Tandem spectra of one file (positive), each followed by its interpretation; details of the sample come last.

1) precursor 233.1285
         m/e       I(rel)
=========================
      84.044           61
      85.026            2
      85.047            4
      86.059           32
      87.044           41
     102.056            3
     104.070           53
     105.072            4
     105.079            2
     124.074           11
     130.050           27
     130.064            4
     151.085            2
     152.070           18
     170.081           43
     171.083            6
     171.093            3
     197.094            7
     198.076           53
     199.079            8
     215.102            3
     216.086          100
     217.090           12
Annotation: Low-mass fragments fit 87.044 C4H7O2+, 86.059 C4H8NO+. Retention 1.5 min.

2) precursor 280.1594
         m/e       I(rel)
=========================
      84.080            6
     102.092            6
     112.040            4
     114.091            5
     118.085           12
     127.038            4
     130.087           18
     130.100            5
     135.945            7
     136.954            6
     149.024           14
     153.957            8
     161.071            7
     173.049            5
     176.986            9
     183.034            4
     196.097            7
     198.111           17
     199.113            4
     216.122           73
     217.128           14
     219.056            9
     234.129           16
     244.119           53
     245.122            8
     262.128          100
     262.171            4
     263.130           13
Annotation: Low-mass fragments fit 118.085 C5H12NO2+, 84.080 C5H10N+. Retention 1.3 min.

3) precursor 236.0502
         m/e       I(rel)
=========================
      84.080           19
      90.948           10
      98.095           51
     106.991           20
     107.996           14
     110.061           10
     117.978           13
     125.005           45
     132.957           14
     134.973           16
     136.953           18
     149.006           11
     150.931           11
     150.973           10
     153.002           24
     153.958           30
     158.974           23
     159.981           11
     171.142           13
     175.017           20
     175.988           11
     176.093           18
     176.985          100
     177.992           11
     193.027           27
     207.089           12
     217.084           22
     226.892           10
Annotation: Low-mass fragments fit 84.080 C5H10N+. Possible markers: 84.080 (lysine or pipecolate immonium). Retention 0.5 min.

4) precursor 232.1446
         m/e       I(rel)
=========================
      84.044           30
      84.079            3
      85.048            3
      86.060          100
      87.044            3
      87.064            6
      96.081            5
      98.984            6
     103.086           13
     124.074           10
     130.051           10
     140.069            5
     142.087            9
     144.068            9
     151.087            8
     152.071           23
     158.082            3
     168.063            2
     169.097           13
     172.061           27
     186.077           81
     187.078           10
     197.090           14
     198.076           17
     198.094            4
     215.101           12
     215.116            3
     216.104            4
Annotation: Tentative formulas, best first: C13H18N3O+ (53% of fragment height). Low-mass fragments fit 86.060 C4H8NO+. Retention 1.0 min.

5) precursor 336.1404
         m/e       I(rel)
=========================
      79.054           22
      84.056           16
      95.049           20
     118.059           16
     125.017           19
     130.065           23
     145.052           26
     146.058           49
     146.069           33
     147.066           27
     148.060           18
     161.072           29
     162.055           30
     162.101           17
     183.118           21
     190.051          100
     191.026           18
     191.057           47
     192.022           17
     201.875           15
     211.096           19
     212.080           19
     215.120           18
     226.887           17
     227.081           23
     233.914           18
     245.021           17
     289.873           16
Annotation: Tentative formulas, best first: C16H22N3O3S+ (92% of fragment height). Retention 2.9 min.

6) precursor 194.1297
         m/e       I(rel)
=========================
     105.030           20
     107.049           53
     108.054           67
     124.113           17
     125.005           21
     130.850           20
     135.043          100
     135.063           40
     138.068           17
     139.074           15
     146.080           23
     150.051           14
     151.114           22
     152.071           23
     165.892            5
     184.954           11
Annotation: Tentative formulas, best first: C10H16N3O+ (47% of fragment height). Low-mass fragments fit 124.113 C8H14N+. Retention 3.4 min.

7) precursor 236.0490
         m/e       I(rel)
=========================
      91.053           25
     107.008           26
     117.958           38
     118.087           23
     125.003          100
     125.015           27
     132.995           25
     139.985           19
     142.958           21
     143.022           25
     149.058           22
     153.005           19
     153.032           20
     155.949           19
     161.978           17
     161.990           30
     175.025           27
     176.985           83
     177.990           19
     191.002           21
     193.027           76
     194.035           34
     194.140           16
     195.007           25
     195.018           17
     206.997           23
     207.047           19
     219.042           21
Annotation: Mass differences fit C2H2O to 194.035. Retention 0.4 min.

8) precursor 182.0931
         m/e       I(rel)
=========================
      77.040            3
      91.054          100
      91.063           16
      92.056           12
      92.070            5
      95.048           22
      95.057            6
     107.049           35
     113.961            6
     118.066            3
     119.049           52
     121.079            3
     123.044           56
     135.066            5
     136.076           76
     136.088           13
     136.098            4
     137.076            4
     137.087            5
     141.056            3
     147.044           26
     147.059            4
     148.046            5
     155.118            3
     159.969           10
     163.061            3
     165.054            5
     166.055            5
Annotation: Tentative formulas, best first: C8H12N3O2+ (73% of fragment height). The first would be C8H11N3O2 as [M+H]+. Under C8H12N3O2+: peaks explained: 136.088 C7H10N3+, 123.044 C7H7O2+, 107.049 C7H7O+, 91.054 C7H7+. Retention 2.3 min.

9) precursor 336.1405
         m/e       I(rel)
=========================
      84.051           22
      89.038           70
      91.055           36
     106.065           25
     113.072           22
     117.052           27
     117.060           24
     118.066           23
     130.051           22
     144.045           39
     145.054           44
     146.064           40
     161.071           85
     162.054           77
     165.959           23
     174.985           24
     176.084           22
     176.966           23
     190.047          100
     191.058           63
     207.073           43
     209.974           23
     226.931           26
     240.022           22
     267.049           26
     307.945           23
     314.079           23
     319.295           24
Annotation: Tentative formulas, best first: C16H22N3O3S+ (76% of fragment height). Low-mass fragments fit 113.072 C5H9N2O+. Retention 2.8 min.

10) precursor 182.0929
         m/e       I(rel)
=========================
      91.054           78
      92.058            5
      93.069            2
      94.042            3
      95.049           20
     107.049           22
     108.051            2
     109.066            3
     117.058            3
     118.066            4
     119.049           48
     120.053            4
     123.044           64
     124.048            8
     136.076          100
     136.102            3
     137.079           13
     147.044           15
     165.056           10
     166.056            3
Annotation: Tentative formulas, best first: C8H12N3O2+ (78% of fragment height). Retention 2.3 min.

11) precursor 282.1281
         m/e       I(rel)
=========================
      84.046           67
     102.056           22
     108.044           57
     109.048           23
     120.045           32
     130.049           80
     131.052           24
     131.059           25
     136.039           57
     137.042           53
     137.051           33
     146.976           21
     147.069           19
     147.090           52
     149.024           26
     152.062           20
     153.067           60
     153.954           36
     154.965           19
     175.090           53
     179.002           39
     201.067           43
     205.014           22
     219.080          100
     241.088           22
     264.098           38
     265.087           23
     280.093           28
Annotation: Low-mass fragments fit 102.056 C4H8NO2+, 84.046 C4H6NO+. Possible markers: 84.046 (glutamate or glutamine fragment). Retention 1.9 min.

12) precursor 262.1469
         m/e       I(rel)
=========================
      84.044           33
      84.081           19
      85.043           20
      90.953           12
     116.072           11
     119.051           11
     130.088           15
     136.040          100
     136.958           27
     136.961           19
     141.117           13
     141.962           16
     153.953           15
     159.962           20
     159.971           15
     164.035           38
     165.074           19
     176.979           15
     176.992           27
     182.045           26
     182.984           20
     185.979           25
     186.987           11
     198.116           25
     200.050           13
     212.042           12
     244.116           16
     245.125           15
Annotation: Tentative formulas, best first: C15H20NO3+ (31% of fragment height). Low-mass fragments fit 130.088 C6H12NO2+, 116.072 C5H10NO2+, 84.081 C5H10N+. Possible markers: 84.081 (lysine or pipecolate immonium). Retention 1.3 min.

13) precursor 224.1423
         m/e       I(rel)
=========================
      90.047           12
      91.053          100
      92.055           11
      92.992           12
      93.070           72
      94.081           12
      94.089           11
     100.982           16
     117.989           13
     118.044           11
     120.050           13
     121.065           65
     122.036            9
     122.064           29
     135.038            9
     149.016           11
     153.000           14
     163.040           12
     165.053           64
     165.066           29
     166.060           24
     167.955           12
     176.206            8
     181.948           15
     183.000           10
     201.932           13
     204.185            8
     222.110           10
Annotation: Tentative formulas, best first: C11H18N3O2+ (50% of fragment height). Mass differences fit C3H9N to 165.066. Retention 3.4 min.

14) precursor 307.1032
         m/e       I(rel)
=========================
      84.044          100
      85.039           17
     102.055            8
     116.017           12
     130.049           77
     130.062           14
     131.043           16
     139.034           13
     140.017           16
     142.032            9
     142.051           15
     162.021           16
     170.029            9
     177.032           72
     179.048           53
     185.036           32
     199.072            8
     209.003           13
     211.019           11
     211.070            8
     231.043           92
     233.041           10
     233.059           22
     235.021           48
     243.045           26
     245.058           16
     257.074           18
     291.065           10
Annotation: Low-mass fragments fit 102.055 C4H8NO2+, 85.039 C3H5N2O+. Retention 3.2 min.

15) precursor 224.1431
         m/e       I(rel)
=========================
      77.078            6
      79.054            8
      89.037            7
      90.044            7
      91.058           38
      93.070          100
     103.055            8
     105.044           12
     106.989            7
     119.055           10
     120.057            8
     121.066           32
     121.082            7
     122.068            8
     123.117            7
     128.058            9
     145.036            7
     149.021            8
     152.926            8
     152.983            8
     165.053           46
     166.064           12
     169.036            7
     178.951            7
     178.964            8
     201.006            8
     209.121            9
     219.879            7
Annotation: No annotation. Retention 0.5 min.
